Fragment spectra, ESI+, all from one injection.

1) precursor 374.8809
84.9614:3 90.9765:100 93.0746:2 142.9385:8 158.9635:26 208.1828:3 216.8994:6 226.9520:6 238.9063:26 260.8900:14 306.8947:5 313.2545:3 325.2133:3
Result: Likely inorganic or metal-containing ion. (p = 0.80). RT 1081 s.

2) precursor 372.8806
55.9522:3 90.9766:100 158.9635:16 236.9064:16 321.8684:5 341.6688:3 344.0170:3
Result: Likely inorganic or metal-containing ion. (p = 0.80). RT 1082 s.

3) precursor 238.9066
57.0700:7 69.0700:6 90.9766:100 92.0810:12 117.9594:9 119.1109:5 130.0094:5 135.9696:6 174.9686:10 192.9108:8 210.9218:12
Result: Likely inorganic or metal-containing ion. (p = 0.65). RT 1082 s.

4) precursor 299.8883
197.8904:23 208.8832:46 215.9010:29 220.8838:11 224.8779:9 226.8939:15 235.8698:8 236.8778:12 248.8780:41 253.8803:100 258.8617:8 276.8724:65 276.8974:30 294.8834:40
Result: Likely inorganic or metal-containing ion. (p = 0.80). RT 1082 s.

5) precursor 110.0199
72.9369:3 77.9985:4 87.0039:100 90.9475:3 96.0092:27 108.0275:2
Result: Reads as magnesium adduct ion (MgC2H4N3O+). (p = 0.92). RT 1083 s.

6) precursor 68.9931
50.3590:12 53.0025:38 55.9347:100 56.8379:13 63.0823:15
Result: Likely inorganic or metal-containing ion. A better scan would help confirm this. (p = 0.78). RT 1083 s.

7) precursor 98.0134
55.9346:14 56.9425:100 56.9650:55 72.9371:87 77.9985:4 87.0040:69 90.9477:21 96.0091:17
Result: Likely inorganic or metal-containing ion. (p = 0.80). RT 1084 s.

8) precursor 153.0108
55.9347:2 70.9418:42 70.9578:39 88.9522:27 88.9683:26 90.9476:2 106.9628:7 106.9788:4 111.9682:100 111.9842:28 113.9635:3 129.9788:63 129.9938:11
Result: Likely inorganic or metal-containing ion. (p = 0.80). RT 1084 s.

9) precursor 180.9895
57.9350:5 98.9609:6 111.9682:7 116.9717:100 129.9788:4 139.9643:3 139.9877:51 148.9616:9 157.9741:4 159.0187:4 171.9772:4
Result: Likely inorganic or metal-containing ion. (p = 0.80). RT 1084 s.

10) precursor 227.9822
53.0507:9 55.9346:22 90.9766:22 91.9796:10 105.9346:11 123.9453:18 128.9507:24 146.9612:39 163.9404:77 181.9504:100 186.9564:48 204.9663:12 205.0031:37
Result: Likely inorganic or metal-containing ion. (p = 0.80). RT 1084 s.

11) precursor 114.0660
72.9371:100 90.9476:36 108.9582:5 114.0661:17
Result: Ion formula C4H8N3O+; adduct and structure open. A better scan would help confirm this. Much of the strong signal is not assigned to this ion. RT 1084 s.

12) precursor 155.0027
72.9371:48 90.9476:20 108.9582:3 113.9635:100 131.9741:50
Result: Likely inorganic or metal-containing ion. (p = 0.80). RT 1084 s.

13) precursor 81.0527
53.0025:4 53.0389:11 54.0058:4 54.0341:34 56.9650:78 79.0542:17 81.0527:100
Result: Not annotated. RT 1085 s.

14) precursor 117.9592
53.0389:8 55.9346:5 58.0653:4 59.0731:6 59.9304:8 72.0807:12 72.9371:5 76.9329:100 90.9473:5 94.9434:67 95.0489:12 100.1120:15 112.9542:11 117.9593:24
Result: Likely inorganic or metal-containing ion. (p = 0.80). RT 1085 s.

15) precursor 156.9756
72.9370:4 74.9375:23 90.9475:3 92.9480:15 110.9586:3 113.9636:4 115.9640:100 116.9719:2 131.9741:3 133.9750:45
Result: Likely inorganic or metal-containing ion. (p = 0.80). RT 1085 s.

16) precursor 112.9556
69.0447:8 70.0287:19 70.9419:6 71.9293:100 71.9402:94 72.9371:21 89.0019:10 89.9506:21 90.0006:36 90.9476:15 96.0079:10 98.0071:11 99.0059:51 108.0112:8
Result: Likely inorganic or metal-containing ion. (p = 0.80). RT 1085 s.

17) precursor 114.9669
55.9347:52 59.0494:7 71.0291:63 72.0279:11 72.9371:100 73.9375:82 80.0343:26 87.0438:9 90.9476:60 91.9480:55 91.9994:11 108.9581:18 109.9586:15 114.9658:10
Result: Likely inorganic or metal-containing ion. (p = 0.80). RT 1085 s.

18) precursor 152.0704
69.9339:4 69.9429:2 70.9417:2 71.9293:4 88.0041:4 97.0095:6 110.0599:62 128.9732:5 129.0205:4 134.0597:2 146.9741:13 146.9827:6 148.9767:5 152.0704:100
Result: [M+H]+ of C8H9NO2; best candidate, uncertain: Acetaminophen, CC(=O)Nc1ccc(O)cc1. This spectrum alone may not be enough to confirm it. (p = 0.51). RT 1085 s.
Peak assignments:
110.0599 C6H8NO+ (C2H2O lost)
152.0704 precursor
Chance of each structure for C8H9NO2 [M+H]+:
Acetaminophen, CC(=O)Nc1ccc(O)cc1 (51%)
none of these (49%)

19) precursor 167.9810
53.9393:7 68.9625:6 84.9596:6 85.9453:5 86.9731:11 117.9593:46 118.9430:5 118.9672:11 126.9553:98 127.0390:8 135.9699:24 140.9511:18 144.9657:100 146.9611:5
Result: Likely inorganic or metal-containing ion. (p = 0.80). RT 1086 s.

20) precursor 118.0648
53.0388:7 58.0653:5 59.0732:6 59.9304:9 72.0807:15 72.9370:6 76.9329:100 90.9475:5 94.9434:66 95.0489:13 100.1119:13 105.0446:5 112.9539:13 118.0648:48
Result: Ion formula C8H8N+; adduct and structure open. Much of the strong signal is not assigned to this ion. RT 1086 s.

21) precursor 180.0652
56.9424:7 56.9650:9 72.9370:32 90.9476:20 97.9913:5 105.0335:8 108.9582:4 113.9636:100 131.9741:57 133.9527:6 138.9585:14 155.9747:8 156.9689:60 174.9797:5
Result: Likely inorganic or metal-containing ion. (p = 0.80). RT 1087 s.

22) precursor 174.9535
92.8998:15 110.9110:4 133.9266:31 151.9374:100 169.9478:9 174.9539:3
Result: Likely inorganic or metal-containing ion. (p = 0.80). RT 1087 s.

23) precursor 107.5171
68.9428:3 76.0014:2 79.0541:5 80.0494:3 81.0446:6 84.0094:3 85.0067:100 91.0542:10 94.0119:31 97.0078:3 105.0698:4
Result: Not annotated. RT 1087 s.

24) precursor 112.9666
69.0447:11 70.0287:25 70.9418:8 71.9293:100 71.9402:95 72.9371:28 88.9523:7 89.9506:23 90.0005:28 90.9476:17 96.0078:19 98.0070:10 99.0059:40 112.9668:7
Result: Likely inorganic or metal-containing ion. (p = 0.80). RT 1087 s.

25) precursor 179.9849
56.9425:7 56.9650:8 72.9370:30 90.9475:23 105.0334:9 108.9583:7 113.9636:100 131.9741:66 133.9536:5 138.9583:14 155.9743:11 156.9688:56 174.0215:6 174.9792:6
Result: Reads as iron adduct ion (FeC5H6N3O+). (p = 0.94). RT 1088 s.

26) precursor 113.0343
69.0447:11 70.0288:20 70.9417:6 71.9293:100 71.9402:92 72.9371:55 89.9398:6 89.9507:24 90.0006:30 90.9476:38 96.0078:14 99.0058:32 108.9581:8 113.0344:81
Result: Likely formula C4H4N2O2 ([M+H]+, ion C4H5N2O2+). Much of the strong signal is not assigned to this ion. RT 1088 s.

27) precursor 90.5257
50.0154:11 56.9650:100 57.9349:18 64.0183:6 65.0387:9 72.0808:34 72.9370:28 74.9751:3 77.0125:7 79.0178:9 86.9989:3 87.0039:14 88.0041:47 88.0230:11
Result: Not annotated. RT 1088 s.

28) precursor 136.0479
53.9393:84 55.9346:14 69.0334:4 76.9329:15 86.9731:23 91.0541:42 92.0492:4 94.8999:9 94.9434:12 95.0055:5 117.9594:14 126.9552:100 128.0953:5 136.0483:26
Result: Ion formula probably C4H7N3NaO+. Another ion of the same compound would help confirm this. RT 1088 s.

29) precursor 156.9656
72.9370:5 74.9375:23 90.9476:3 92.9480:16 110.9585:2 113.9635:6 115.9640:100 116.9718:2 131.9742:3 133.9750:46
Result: Likely inorganic or metal-containing ion. (p = 0.80). RT 1088 s.

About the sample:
Organism: Homo sapiens
Treatment: nonsmokers
Method: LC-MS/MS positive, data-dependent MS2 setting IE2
Material: urine
Title: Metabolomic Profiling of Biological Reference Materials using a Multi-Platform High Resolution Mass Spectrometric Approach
